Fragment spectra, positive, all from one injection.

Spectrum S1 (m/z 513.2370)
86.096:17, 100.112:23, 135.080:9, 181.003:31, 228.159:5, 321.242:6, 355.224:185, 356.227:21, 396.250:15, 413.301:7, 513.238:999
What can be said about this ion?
Small ions: 100.112 C6H14N+, 86.096 C5H12N+. Retention time: 7.9 min.

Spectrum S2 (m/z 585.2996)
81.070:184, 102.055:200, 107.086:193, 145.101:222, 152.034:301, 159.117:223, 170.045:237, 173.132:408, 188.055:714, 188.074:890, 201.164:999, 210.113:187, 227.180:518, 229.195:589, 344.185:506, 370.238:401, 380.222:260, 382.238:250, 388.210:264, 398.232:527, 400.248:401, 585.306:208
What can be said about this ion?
Ranked ion formulas (unconfirmed): C32H45N2O6S+, score 0.34. Small ions: 173.132 C13H17+, 159.117 C12H15+, 145.101 C11H13+, 107.086 C8H11+, 102.055 C4H8NO2+, 81.070 C6H9+. Retention time: 7.4 min.

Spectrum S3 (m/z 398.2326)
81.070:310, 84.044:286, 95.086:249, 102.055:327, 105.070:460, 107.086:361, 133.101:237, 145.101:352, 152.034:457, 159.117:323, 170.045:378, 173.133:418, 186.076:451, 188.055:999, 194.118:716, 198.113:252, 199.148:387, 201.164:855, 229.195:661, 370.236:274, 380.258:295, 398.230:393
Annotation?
Tentative composition C24H32NO4+. Retention time: 8.5 min.
Chance of each structure for C24H31NO4 [M+H]+: CC=CC=CC1C=CC2CC(C)C=CC2C1(C)C(O)=C1C(=O)NC(C(C)O)C1=O (in silico) 12% | Altercrasin E, CC=CC1C=C2C=CC3CC(C)CCC3C2(C)C(=O)C12C(=O)NC(C(C)O)C2=O 4% | not listed 84%
Annotated peaks: 398.230: precursor | 370.236: C23H32NO3+ loss of CO | 229.195: C17H25+ loss of C7H7NO4 | 201.164: C15H21+ loss of C9H11NO4 | 199.148: C15H19+ loss of C9H13NO4 | 198.113: C10H16NO3+ | 194.118: C11H16NO2+ | 186.076: C8H12NO4+ | 173.133: C13H17+ | 170.045: C7H8NO4+ | 159.117: C12H15+ | 152.034: C7H6NO3+ | 145.101: C11H13+ | 133.101: C10H13+ | 107.086: C8H11+ | 105.070: C8H9+ | 102.055: C4H8NO2+ | 95.086: C7H11+ | 84.044: C4H6NO+ | 81.070: C6H9+

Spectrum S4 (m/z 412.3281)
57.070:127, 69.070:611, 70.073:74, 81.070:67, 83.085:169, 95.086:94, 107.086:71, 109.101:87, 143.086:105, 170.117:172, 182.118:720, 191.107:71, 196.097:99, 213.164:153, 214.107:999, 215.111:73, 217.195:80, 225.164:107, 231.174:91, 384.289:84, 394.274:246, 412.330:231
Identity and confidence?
Small ions: 170.117 C9H16NO2+, 143.086 C11H11+, 109.101 C8H13+, 107.086 C8H11+, 95.086 C7H11+, 83.085 C6H11+, 81.070 C6H9+, 69.070 C5H9+, 57.070 C4H9+. Retention time: 9.0 min.

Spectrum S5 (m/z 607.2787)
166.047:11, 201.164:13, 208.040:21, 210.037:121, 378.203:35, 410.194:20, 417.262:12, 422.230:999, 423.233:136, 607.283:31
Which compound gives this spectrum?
Ranked ion formulas (unconfirmed): C35H38F3N2O4+, score 0.42. Retention time: 7.3 min.

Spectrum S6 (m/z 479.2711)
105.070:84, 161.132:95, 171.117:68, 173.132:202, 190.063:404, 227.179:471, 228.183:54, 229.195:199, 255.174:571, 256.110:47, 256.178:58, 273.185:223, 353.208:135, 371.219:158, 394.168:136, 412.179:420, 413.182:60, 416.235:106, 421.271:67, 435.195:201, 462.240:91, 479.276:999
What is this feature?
Small ions: 173.132 C13H17+, 171.117 C13H15+, 161.132 C12H17+, 105.070 C8H9+. Retention time: 7.5 min.

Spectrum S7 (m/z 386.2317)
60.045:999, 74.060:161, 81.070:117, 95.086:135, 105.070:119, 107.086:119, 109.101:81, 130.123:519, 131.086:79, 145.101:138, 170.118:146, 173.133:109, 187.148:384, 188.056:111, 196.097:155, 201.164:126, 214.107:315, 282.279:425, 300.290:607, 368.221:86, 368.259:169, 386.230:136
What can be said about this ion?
Ion C23H32NO4+, likely [M+H]+ of C23H31NO4; structure open. Retention time: 7.4 min.
Annotated peaks: 386.230: precursor | 368.221: C23H30NO3+ loss of H2O | 214.107: C10H16NO4+ loss of C13H16 | 201.164: C15H21+ loss of C8H11NO4 | 196.097: C10H14NO3+ loss of C13H18O | 187.148: C14H19+ loss of C9H13NO4 | 173.133: C13H17+ | 170.118: C9H16NO2+ | 145.101: C11H13+ | 131.086: C10H11+ | 130.123: C7H16NO+ | 109.101: C8H13+ | 107.086: C8H11+ | 105.070: C8H9+ | 95.086: C7H11+ | 81.070: C6H9+ | 74.060: C3H8NO+ | 60.045: C2H6NO+

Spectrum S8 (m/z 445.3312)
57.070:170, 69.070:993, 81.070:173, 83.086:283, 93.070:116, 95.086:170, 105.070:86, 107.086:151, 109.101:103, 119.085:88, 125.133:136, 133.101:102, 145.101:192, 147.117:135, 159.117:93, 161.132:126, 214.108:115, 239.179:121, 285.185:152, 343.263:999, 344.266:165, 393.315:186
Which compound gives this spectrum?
Ion C28H45O4+, likely [M+H]+ of C28H44O4; structure open. Retention time: 9.1 min.
Annotated peaks: 343.263: C23H35O2+ loss of C5H10O2 | 285.185: C19H25O2+ loss of C9H20O2 | 239.179: C18H23+ | 161.132: C12H17+ | 159.117: C12H15+ | 147.117: C11H15+ | 145.101: C11H13+ | 133.101: C10H13+ | 125.133: C9H17+ | 119.085: C9H11+ | 109.101: C8H13+ | 107.086: C8H11+ | 105.070: C8H9+ | 95.086: C7H11+ | 93.070: C7H9+ | 83.086: C6H11+ | 81.070: C6H9+ | 69.070: C5H9+ | 57.070: C4H9+

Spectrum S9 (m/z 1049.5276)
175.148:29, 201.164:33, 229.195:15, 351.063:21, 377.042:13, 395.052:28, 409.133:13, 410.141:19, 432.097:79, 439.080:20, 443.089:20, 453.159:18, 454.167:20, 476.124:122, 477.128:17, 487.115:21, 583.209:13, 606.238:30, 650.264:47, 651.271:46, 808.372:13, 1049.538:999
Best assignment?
No confident match or formula. Retention time: 8.5 min.

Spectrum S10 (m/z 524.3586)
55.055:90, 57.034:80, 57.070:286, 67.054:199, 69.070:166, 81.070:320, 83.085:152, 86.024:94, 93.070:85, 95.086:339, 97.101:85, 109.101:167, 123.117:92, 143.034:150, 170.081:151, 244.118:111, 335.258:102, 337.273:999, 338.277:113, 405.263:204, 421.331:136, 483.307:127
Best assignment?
Tentative composition C29H50NO7+. Retention time: 8.3 min.
Annotated peaks: 421.331: C26H45O4+ loss of C3H5NO3 | 405.263: C24H37O5+ loss of C5H13NO2 | 337.273: C21H37O3+ loss of C8H13NO4 | 335.258: C21H35O3+ loss of C8H15NO4 | 244.118: C11H18NO5+ | 170.081: C8H12NO3+ | 143.034: C6H7O4+ | 123.117: C9H15+ | 109.101: C8H13+ | 97.101: C7H13+ | 95.086: C7H11+ | 93.070: C7H9+ | 86.024: C3H4NO2+ | 83.085: C6H11+ | 81.070: C6H9+ | 69.070: C5H9+ | 67.054: C5H7+ | 57.070: C4H9+ | 57.034: C3H5O+ | 55.055: C4H7+

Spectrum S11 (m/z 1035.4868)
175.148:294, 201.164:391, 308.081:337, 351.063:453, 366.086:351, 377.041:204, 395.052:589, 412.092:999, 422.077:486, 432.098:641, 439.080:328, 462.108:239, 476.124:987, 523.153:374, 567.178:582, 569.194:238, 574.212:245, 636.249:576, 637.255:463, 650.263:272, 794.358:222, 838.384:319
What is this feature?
No confident match or formula. Retention time: 8.9 min.

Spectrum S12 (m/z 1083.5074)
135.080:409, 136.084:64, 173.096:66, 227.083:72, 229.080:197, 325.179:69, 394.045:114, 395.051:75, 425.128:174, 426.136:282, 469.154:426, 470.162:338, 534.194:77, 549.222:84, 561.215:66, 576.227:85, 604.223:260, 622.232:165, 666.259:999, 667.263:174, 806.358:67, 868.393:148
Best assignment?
Small ions: 135.080 C9H11O+. Retention time: 8.4 min.

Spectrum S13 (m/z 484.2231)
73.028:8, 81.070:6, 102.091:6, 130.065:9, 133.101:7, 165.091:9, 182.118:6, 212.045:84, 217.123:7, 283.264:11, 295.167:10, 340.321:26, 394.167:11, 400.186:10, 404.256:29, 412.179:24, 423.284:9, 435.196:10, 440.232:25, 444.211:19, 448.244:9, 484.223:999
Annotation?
Neutral losses: CO2 to 440.232. Small ions: 133.101 C10H13+, 130.065 C9H8N+, 102.091 C5H12NO+, 81.070 C6H9+, 73.028 C3H5O2+. Retention time: 7.4 min.

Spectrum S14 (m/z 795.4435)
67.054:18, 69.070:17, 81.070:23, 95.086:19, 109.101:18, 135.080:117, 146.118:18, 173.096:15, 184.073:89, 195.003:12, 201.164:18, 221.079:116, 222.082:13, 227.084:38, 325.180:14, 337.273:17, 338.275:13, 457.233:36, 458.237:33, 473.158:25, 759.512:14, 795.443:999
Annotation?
Small ions: 146.118 C7H16NO2+, 135.080 C9H11O+, 109.101 C8H13+, 95.086 C7H11+, 81.070 C6H9+, 69.070 C5H9+, 67.054 C5H7+. Retention time: 8.3 min.

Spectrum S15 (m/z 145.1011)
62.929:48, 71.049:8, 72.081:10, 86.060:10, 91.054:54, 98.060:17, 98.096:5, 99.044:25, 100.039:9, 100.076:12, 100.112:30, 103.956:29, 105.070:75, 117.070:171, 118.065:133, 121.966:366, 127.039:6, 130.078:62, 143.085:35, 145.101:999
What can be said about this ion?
Composition C11H13+; not identified further. May be an in-source fragment. Retention time: 7.6 min.

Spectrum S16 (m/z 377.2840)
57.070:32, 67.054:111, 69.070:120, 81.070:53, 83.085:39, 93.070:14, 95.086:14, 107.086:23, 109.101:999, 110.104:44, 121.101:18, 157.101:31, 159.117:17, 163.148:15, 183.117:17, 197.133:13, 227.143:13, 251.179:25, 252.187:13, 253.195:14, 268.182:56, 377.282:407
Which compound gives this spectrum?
Tentative composition C27H37O+. Retention time: 9.0 min.
Annotated peaks: 377.282: precursor | 109.101: C8H13+ | 81.070: C6H9+ | 69.070: C5H9+ | 67.054: C5H7+

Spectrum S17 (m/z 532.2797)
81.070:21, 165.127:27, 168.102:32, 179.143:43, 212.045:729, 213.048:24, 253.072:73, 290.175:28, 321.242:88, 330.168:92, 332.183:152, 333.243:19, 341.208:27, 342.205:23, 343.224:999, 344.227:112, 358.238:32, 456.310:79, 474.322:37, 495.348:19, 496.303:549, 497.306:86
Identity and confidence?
Tentative composition C28H44ClNNaO5+. Retention time: 7.5 min.
Annotated peaks: 496.303: C28H43NNaO5+ loss of HCl | 343.224: C20H32NaO3+ loss of C8H12ClNO2 | 332.183: C17H27NNaO4+ | 330.168: C17H25NNaO4+ | 321.242: C20H33O3+ | 212.045: C8H12ClNNaO2+ | 179.143: C12H19O+

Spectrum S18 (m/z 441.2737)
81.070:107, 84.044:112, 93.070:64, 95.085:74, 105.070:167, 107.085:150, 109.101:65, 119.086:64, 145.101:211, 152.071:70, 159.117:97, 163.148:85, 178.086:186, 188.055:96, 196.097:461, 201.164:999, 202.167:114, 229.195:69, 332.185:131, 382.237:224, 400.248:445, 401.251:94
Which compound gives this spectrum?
Tentative composition C26H37N2O4+. Another ion of the same compound would help confirm this. Retention time: 7.7 min.
Annotated peaks: 400.248: C24H34NO4+ loss of C2H3N | 382.237: C24H32NO3+ loss of C2H5NO | 332.185: C19H26NO4+ loss of C7H11N | 229.195: C17H25+ | 201.164: C15H21+ | 196.097: C10H14NO3+ | 178.086: C10H12NO2+ | 163.148: C12H19+ | 159.117: C12H15+ | 152.071: C8H10NO2+ | 145.101: C11H13+ | 119.086: C9H11+ | 109.101: C8H13+ | 107.085: C8H11+ | 105.070: C8H9+ | 95.085: C7H11+ | 93.070: C7H9+ | 84.044: C4H6NO+ | 81.070: C6H9+

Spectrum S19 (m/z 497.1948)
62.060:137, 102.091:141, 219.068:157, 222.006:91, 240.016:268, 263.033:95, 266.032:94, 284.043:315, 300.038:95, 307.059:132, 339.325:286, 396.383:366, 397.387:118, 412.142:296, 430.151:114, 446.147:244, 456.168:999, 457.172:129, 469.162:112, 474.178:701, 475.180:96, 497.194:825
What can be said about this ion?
Small ions: 102.091 C5H12NO+, 62.060 C2H8NO+. Retention time: 8.9 min.

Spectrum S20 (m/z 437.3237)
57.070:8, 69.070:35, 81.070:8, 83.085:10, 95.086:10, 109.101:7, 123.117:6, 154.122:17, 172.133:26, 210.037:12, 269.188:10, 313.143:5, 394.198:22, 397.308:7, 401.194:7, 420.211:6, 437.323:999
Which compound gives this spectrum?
Small ions: 172.133 C9H18NO2+, 154.122 C9H16NO+, 123.117 C9H15+, 109.101 C8H13+, 95.086 C7H11+, 83.085 C6H11+, 81.070 C6H9+, 69.070 C5H9+, 57.070 C4H9+. Retention time: 8.6 min.

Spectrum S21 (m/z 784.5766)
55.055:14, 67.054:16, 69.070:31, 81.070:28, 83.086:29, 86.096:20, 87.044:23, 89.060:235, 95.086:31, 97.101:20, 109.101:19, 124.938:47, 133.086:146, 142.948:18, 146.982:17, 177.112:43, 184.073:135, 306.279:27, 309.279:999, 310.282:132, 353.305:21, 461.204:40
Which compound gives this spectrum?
Ion C40H82NO13+, likely [M+NH4]+ of C40H78O13; structure open. A better scan would help confirm this. Retention time: 8.4 min.
Chance of each structure for C40H78O13 [M+NH4]+: CCCCCCCCC=CCCCCCCCC(=O)OCCOCCOCCOCCOCCOCCOCCOCCOCCOCCOCCO (in silico) 16% | not listed 84%
Annotated peaks: 309.279: C20H37O2+ | 184.073: C9H12O4+• | 177.112: C8H17O4+ | 133.086: C6H13O3+ | 89.060: C4H9O2+

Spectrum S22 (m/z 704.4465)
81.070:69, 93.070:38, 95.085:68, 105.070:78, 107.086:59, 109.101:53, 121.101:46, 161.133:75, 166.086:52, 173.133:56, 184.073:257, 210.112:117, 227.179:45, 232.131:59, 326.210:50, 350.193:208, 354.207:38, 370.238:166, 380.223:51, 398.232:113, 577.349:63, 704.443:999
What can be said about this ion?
Small ions: 173.133 C13H17+, 161.133 C12H17+, 121.101 C9H13+, 109.101 C8H13+, 107.086 C8H11+, 105.070 C8H9+, 95.085 C7H11+, 93.070 C7H9+, 81.070 C6H9+. Retention time: 8.8 min.

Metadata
Species: Alternaria
Mass spectrometer: Q Exactive
Preparation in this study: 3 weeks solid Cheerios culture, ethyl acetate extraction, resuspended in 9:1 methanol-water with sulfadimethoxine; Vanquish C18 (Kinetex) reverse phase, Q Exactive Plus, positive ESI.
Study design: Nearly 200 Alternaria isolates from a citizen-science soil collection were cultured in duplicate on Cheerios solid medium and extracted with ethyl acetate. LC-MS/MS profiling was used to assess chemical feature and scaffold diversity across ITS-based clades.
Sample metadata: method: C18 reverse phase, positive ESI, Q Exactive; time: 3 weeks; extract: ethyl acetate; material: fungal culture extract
Project: Chemical and Genetic Fungal Diversity
